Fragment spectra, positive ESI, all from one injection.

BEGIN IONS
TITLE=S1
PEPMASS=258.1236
120.082 15 C8H10N+
130.066 100 C9H8N+
131.070 4
146.059 13 C9H8NO+
150.976 6
157.070 5
158.083 5
159.089 5
162.067 7 C8H8N3O+ (C6H8O lost)
163.123 6
164.016 5
165.082 5
182.042 5
182.906 4
183.964 5
200.092 4
203.191 6
204.942 4
211.146 5
226.916 5
227.031 4
241.165 5
244.239 6
251.829 6
255.928 6
END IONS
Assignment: Tentative composition C14H16N3O2+. RT 8.6 min.
Chance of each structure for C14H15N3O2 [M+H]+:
  Indolemycin, CN=C1N=C(O)C(C(C)c2c[nH]c3ccccc23)O1 (0.25)
  not listed (0.75)

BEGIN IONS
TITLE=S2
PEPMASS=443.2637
143.076 4
146.058 5
152.071 4 C8H10NO2+
156.994 4
172.067 6
181.016 5
183.147 4
211.143 12
220.021 4
224.009 4
225.110 4
226.087 4
233.065 5
233.128 100
234.037 5
234.130 15
234.173 4
241.139 4 C11H22NaO4+
246.127 4
251.137 64
252.135 5
257.133 6 C20H17+
272.986 4
292.964 5
303.128 9 C14H20N2NaO4+
317.170 5 C17H26NaO4+
404.069 4
406.102 6
END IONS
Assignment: Ion formula C22H36N4NaO4+; adduct and structure open. This scan alone may not settle the call. RT 8.9 min.

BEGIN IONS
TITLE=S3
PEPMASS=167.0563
95.089 6
96.085 7
115.004 4
122.073 6
123.002 5
125.081 6
129.058 6
131.033 8 C5H7O4+ (2 H2O lost)
131.069 4
132.960 5
133.012 47 C4H5O5+ (CH6O lost)
134.006 8
135.017 5
139.985 4
149.045 8 C5H9O5+ (H2O lost)
151.026 100 C4H7O6+ (CH4 lost)
152.027 9
153.023 10
157.019 4
167.054 9 C5H11O6+ precursor
END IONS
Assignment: C5H11O6+; most likely C5H10O6 as [M+H]+. No structure assigned. This scan alone may not settle the call. RT 9.0 min.

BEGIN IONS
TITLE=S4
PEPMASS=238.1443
108.080 6 C7H10N+
109.067 16 C7H9O+
119.084 5 C9H11+
121.074 5
123.078 5
124.105 4
135.107 6
136.112 46 C9H14N+
137.095 11 C9H13O+
138.070 5
138.096 9
148.077 6 C9H10NO+ (C4H10O2 lost)
149.056 7
150.124 21
162.099 5
167.932 5
170.109 6
178.082 7
178.124 100 C11H16NO+ (C2H4O2 lost)
179.092 5
179.124 10
183.078 5
202.036 7
205.162 6
210.918 5
213.023 5
218.998 5
238.143 26 C13H20NO3+ precursor
END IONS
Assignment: C13H20NO3+; most likely C13H19NO3 as [M+H]+. No structure assigned. RT 10.3 min.

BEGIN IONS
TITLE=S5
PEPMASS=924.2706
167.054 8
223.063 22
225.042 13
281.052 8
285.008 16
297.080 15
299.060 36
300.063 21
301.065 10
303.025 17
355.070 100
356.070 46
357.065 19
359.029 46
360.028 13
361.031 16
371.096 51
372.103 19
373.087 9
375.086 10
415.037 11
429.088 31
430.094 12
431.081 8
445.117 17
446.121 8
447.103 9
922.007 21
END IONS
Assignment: Likely siloxane background ion. RT 11.0 min.

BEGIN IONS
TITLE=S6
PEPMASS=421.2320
105.072 8
107.085 5 C8H11+
146.983 44
155.014 5
156.140 6
179.067 6
183.100 7
184.200 8
203.046 5
208.128 5
221.051 19
221.112 9
227.151 7
229.153 5
241.182 6 C14H25O3+
247.071 5 C8H17NaO5P+
279.172 6 C13H28O4P+
279.255 10
309.216 10 C15H34O4P+
321.142 40 C12H27NaO6P+
323.144 5
373.267 6
374.136 5
381.281 7
384.324 6
385.227 6
403.315 10
421.234 100 C18H39NaO7P+ precursor
END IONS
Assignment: Tentatively Tri(butoxyethyl)phosphate, CCCCOCCOP(=O)(OCCOCCCC)OCCOCCCC (C18H39O7P, [M+Na]+). Class: Organic phosphoric acids and derivatives. RT 11.2 min.
Chance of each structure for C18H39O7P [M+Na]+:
  Tri(butoxyethyl)phosphate, CCCCOCCOP(=O)(OCCOCCCC)OCCOCCCC (0.60)
  not listed (0.40)

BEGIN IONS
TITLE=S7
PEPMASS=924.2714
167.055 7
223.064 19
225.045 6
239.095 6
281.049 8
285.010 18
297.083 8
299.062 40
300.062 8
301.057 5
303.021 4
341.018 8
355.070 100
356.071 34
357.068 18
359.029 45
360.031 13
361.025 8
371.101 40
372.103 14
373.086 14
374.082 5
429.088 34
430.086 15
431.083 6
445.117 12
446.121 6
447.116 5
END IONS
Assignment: Likely siloxane background ion. RT 11.4 min.

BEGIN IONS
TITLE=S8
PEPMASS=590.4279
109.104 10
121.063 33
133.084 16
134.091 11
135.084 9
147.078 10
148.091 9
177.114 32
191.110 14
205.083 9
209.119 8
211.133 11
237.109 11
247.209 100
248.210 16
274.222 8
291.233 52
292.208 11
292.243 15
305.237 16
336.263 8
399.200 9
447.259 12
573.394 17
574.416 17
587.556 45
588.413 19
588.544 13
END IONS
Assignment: Tentative composition C31H60NO9+. Much of the strong signal is not assigned to this ion. RT 11.5 min.

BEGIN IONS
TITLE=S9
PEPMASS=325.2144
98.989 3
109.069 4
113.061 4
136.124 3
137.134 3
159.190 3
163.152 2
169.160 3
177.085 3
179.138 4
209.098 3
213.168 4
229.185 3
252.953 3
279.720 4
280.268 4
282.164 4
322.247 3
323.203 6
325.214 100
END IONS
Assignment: Ion formula C20H30NaO2+; adduct and structure open. This ion alone may not settle the call. RT 11.6 min.

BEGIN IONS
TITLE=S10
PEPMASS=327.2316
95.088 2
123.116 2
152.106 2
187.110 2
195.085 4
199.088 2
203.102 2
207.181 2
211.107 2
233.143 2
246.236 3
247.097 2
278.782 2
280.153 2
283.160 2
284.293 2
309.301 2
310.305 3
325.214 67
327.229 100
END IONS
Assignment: Ion formula C20H32NaO2+; adduct and structure open. This ion alone may not settle the call. RT 11.7 min.

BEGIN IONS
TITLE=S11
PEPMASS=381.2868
95.084 8 C7H11+
97.100 12 C7H13+
100.114 10
126.092 9 C7H12NO+
133.100 9 C10H13+
149.129 14 C6H17N2O2+
178.081 9
183.059 9
201.166 8 C15H21+
209.079 9
225.156 14
226.160 8
232.168 8
234.109 36
236.125 10
245.223 8
279.169 21 C15H23N2O3+
291.166 64
293.184 11 C16H25N2O3+ (C4H12N2 lost)
316.266 12
319.141 9
319.299 16
324.219 11
336.228 74 C18H30N3O3+ (C2H7N lost)
336.318 10
343.228 8
347.293 19
381.286 100 C20H37N4O3+ precursor
END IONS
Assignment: Tentative composition C20H37N4O3+. This scan alone may not settle the call. RT 12.0 min.

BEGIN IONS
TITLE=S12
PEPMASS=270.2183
95.092 5
96.083 6
98.059 12 C5H8NO+
122.094 5 C3H12N3O2+
123.082 4 C8H11O+
140.107 25 C8H14NO+
143.079 3
147.079 4
151.148 4
157.104 4
161.099 5
167.114 6
168.100 30 C9H14NO2+
169.049 4
169.107 10
171.102 4
178.125 4
183.111 5 C9H15N2O2+ (C5H13N lost)
186.110 4
205.149 5
207.151 17 C12H19N2O+ (C2H9NO lost)
208.160 4
213.162 6 C11H21N2O2+ (C3H7N lost)
223.125 4
225.159 100 C12H21N2O2+ (C2H7N lost)
226.152 12
251.121 5
270.215 9 C14H28N3O2+ precursor
END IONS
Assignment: C14H28N3O2+; most likely C14H27N3O2 as [M+H]+. No structure assigned. RT 12.0 min.

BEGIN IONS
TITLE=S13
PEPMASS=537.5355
281.295 14 C18H37N2+
282.278 100 C18H36NO+
283.281 17
284.285 2
299.306 13 C18H39N2O+
300.306 4
310.309 4
537.532 2 C34H69N2O2+ precursor
END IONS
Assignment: [M+H]+ of C34H68N2O2; a weak lead is N-[2-(hexadecanoylamino)ethyl]hexadecanamide, CCCCCCCCCCCCCCCC(=O)NCCNC(=O)CCCCCCCCCCCCCCC or something close to it. Class: Fatty Acyls. RT 12.3 min.
Chance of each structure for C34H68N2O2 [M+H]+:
  N-[2-(hexadecanoylamino)ethyl]hexadecanamide, CCCCCCCCCCCCCCCC(=O)NCCNC(=O)CCCCCCCCCCCCCCC (0.68)
  not listed (0.32)

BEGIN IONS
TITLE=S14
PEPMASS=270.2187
95.083 3
98.062 8
121.101 3
126.088 9
140.085 5
140.107 26 C8H14NO+
148.098 3
150.088 7
167.068 4
167.119 14 C9H15N2O+
168.103 35 C9H14NO2+
169.087 12
173.141 4
179.123 10
185.110 3
187.102 4
197.104 3
200.163 4
207.149 18 C12H19N2O+ (C2H9NO lost)
221.109 4
224.121 4
225.159 100 C12H21N2O2+ (C2H7N lost)
226.148 34
230.149 3
231.112 3
241.166 4
268.212 3
270.221 11
END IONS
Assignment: Tentative composition C14H28N3O2+. RT 12.4 min.

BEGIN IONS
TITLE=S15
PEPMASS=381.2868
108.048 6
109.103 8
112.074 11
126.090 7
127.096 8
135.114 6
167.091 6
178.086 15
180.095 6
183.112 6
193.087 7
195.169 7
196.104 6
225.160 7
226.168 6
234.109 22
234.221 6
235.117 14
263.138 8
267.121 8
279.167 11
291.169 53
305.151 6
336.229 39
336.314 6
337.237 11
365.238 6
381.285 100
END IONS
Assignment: Mass differences fit C2H7N to 336.229. Low-mass fragments fit 109.103 C8H13+. RT 12.6 min.

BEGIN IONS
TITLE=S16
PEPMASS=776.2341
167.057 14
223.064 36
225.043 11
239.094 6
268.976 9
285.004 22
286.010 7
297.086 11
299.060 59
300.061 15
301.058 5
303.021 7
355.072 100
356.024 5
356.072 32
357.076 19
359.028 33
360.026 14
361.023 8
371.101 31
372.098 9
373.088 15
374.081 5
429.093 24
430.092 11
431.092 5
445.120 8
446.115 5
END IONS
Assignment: Likely siloxane background ion. RT 12.7 min.

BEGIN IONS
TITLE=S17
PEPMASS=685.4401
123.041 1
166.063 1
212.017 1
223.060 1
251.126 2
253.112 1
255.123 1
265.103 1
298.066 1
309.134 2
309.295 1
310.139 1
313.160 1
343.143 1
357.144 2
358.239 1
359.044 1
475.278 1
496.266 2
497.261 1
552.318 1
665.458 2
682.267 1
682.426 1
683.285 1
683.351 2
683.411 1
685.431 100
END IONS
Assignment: Tentative composition C42H63NaO4P+. This ion alone may not settle the call. RT 12.7 min.

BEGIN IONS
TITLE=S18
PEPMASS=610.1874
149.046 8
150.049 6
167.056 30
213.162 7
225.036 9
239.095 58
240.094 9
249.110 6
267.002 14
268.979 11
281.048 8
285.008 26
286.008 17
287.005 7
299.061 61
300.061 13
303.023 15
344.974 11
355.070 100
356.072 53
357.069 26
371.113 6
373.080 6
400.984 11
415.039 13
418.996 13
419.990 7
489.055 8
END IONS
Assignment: Likely siloxane background ion. RT 12.7 min.

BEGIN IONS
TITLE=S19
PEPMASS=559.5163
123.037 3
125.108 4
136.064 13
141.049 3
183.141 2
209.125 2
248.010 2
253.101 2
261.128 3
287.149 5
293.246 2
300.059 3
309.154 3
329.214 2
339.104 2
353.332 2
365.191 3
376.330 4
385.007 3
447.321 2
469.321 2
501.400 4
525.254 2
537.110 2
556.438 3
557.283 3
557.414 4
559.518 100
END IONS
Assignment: Ion formula C34H68N2NaO2+; adduct and structure open. This ion alone may not settle the call. RT 12.8 min.

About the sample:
Study organism: Colostethus panamansis
Acquired on: maXis
Study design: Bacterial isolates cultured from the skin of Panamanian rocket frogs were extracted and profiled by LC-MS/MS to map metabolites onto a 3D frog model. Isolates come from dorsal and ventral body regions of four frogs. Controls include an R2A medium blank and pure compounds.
Setting: ventral skin
Extract: ethyl acetate
Medium: R2A broth
Dataset: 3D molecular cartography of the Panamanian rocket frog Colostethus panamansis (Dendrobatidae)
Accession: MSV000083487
